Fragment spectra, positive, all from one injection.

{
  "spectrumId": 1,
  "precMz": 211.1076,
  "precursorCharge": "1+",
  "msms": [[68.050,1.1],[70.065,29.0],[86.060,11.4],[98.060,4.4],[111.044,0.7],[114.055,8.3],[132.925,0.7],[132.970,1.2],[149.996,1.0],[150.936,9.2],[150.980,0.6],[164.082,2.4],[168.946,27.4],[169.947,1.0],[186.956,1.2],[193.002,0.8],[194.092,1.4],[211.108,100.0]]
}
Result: Ion C10H15N2O3+, likely [M+H]+ of C10H14N2O3; structure open. Class: Carboxylic acids and derivatives. (p = 0.88). RT = 4 s.
Ranked candidates for C10H14N2O3 [M+H]+: Cyclic-Pro-hyp, O=C1C2CC(O)CN2C(=O)C2CCCN12, p=50%; none of these, p=50%
Assigned peaks: 70.065 C4H8N+; 86.060 C4H8NO+; 98.060 C5H8NO+; 114.055 C5H8NO2+; 211.108 precursor

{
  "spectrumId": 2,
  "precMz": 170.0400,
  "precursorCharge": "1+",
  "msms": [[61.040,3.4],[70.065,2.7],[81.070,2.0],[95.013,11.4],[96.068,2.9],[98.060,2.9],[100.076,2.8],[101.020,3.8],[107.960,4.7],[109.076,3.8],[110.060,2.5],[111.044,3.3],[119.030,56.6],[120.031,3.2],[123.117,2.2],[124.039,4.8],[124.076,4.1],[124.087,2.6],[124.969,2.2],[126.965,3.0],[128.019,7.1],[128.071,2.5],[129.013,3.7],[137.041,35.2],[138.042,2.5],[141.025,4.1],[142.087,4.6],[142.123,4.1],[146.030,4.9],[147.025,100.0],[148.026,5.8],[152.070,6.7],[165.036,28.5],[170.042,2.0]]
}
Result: By mass alone: 95.013 C5H3O2+. RT = 15 s

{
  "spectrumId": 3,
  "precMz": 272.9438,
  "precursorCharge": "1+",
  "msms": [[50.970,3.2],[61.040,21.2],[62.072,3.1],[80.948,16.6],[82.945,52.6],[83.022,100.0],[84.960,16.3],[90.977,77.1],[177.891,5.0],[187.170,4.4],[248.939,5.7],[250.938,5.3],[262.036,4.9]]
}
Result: Likely inorganic or metal-containing ion. (p = 0.65). RT = 16 s

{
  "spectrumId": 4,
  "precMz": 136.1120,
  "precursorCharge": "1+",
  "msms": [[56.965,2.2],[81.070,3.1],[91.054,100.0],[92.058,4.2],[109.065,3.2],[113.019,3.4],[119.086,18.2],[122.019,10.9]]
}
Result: Best ion formula, uncertain: C9H14N+. This spectrum alone may not be enough to confirm it. (p = 0.82). RT = 19 s.
Assigned peaks: 91.054 C7H7+; 119.086 C9H11+

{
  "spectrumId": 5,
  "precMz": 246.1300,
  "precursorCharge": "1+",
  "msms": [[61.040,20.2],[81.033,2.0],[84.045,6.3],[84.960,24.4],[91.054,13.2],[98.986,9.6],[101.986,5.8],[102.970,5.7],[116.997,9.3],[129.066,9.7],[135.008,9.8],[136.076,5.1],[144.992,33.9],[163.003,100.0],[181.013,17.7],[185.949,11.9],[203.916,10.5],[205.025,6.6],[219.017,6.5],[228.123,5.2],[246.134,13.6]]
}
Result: By mass alone: 91.054 C7H7+. RT = 21 s

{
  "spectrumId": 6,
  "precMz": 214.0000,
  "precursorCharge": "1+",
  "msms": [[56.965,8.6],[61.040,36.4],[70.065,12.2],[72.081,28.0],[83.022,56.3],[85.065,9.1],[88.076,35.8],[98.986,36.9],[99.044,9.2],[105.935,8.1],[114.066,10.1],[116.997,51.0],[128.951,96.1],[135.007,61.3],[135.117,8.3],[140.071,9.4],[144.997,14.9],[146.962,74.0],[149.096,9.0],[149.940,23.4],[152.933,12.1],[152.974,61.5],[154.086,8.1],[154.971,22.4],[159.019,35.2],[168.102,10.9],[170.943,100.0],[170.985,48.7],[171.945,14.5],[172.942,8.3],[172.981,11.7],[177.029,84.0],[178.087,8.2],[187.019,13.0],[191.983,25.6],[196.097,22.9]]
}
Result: Not annotated. RT = 24 s

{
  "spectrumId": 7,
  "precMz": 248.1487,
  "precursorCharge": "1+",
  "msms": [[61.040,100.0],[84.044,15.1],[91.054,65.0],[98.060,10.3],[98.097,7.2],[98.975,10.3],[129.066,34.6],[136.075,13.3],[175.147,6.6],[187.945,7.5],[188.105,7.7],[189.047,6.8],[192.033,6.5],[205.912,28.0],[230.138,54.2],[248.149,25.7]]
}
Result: Best ion formula, uncertain: C11H22NO5+. This spectrum alone may not be enough to confirm it. RT = 66 s

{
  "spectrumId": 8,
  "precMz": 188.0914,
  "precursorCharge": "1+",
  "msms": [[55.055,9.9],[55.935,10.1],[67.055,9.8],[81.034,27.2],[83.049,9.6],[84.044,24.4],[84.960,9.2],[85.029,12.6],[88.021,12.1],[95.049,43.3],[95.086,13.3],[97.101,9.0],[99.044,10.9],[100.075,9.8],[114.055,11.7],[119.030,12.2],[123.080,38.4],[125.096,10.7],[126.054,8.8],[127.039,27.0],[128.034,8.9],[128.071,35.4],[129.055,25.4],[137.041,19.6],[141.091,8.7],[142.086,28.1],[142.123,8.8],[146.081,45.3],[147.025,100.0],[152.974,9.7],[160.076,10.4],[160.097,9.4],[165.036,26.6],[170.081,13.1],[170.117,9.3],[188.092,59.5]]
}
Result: Best ion formula, uncertain: C8H14NO4+. (p = 0.82). RT = 70 s.
Assigned peaks: 55.055 C4H7+; 67.055 C5H7+; 81.034 C5H5O+; 83.049 C5H7O+; 84.044 C4H6NO+; 85.029 C4H5O2+; 95.049 C6H7O+; 95.086 C7H11+; 97.101 C7H13+; 99.044 C5H7O2+; 100.075 C5H10NO+; 114.055 C5H8NO2+; 126.054 C6H8NO2+; 127.039 C6H7O3+; 128.034 C5H6NO3+; 128.071 C6H10NO2+; 129.055 C6H9O3+; 142.086 C7H12NO2+; 146.081 C6H12NO3+; 160.097 C7H14NO3+; 170.081 C8H12NO3+; 188.092 precursor

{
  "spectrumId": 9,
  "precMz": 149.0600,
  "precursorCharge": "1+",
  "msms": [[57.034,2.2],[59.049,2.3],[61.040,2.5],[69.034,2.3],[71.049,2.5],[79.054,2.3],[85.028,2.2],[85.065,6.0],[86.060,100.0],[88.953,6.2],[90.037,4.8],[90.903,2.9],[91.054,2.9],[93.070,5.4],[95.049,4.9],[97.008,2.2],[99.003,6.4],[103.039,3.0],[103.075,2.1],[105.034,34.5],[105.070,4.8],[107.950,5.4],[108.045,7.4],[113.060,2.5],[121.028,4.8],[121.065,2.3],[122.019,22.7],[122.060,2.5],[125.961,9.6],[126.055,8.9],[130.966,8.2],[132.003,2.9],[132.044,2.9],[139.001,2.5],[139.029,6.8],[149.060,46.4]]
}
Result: Composition C9H9O2+; not identified further. This scan alone may not settle the call. RT = 72 s

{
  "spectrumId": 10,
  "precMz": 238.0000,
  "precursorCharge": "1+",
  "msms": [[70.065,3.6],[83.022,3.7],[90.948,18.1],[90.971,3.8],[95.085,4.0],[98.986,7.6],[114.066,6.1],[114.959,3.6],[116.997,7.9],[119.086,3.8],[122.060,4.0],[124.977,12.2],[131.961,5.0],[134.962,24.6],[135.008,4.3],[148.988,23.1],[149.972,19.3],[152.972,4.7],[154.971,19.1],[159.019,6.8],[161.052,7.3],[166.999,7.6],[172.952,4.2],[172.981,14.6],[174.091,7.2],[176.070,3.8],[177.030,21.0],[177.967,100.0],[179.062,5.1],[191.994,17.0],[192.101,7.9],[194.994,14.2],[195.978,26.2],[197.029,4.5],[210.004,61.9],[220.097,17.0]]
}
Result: Likely inorganic or metal-containing ion. (p = 0.80). RT = 91 s

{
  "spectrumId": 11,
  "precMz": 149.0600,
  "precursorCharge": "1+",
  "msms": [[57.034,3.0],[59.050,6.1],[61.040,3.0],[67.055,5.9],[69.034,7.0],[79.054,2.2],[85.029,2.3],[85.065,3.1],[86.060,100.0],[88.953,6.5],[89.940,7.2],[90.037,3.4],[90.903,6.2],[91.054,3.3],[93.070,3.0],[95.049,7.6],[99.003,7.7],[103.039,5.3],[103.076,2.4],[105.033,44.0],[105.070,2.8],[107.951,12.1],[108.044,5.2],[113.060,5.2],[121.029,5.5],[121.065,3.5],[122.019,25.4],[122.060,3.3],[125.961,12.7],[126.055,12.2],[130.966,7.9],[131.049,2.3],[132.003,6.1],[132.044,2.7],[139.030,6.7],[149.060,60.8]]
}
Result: Composition C9H9O2+; not identified further. This scan alone may not settle the call. RT = 102 s

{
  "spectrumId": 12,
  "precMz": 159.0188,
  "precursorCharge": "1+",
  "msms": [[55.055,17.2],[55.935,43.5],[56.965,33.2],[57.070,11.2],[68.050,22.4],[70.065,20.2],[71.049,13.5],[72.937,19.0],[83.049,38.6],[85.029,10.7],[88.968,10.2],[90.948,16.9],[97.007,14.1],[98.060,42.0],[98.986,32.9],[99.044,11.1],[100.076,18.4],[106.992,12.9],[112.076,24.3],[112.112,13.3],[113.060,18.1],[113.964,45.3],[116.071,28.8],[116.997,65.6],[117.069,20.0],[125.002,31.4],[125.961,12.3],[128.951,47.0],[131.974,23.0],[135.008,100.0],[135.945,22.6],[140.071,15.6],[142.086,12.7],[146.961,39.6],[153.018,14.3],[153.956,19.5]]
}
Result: By mass alone: 99.044 C5H7O2+, 83.049 C5H7O+, 71.049 C4H7O+. RT = 137 s

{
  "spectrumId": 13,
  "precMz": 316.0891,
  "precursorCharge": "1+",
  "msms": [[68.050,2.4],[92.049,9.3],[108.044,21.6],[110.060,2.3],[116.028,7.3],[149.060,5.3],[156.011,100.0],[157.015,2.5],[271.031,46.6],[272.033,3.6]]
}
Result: Losses from the precursor: C2H7N to 271.031. By mass alone: 108.044 C6H6NO+, 92.049 C6H6N+. RT = 145 s

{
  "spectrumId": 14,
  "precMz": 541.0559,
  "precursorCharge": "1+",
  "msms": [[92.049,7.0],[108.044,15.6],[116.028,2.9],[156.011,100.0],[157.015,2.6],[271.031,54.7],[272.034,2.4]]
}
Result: The ion at 271.031 would be the monomer if this is a proton-bound dimer. By mass alone: 108.044 C6H6NO+, 92.049 C6H6N+. RT = 146 s

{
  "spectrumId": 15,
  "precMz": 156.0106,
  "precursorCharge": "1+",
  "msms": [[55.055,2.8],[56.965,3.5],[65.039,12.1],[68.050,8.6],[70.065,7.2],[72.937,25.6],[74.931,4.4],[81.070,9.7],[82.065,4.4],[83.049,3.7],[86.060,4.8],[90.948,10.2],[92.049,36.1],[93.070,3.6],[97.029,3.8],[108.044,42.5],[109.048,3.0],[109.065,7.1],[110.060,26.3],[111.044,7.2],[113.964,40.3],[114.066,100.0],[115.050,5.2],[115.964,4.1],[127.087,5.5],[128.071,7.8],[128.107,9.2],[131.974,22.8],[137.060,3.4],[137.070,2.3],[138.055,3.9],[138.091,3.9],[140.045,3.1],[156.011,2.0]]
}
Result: Best ion formula, uncertain: C6H6NO2S+. Much of the strong signal is not assigned to this ion. RT = 146 s

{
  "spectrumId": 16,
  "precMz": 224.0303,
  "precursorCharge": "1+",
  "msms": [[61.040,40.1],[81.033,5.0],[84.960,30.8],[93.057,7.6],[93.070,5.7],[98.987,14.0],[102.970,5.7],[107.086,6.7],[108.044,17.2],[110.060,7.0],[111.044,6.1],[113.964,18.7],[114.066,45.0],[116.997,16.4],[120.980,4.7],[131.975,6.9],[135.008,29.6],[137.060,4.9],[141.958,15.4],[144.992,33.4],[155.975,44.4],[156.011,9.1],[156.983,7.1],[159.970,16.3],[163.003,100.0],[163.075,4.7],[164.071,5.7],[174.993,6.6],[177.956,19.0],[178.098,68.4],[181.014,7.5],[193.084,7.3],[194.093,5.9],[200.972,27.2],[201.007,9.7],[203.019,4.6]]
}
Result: By mass alone: 111.044 C6H7O2+. RT = 146 s

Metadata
Acquired on: Q Exactive
Preparation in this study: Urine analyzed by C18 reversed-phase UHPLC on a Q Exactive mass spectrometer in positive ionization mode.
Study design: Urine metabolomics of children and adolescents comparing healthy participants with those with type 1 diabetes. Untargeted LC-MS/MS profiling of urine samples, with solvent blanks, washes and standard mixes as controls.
Sample: material: standard mix; method: C18 RP-UHPLC positive mode, Q Exactive; run type: standard
Data set: SEED Grants - - Urine
